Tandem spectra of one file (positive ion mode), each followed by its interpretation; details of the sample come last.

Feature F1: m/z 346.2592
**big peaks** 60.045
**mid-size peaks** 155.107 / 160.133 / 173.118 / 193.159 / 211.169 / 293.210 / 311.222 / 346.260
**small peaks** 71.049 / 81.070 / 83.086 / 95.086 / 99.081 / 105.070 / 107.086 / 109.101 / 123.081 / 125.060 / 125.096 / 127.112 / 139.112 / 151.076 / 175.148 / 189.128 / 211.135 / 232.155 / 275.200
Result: Ion formula probably C18H36NO5+. A better scan would help confirm this. Estimated probability 0.80. RT 196 s.

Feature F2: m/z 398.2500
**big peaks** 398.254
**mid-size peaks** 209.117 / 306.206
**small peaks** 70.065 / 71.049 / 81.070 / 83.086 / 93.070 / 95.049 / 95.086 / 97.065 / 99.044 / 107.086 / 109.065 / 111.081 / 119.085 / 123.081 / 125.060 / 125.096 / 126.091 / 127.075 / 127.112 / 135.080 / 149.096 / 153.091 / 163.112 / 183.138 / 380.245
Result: Ion formula probably C21H36NO6+. Estimated probability 0.79. RT 197 s.

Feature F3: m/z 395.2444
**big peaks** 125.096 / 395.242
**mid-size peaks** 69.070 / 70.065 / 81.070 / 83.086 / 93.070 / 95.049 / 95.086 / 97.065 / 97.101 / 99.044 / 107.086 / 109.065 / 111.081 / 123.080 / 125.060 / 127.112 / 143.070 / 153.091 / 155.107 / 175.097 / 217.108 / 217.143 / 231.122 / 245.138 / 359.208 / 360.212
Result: Fragments with one fitting formula: 107.086 C8H11+, 83.086 C6H11+, 70.065 C4H8N+. RT 197 s.

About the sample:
Species: Homo sapiens
Instrument: Q Exactive
Sample: method: C18 positive ESI, Q Exactive; clinical group: healthy; material: feces; extract: ethanol-water (9:1)
Data set: Amerindians UrbanizationGradient
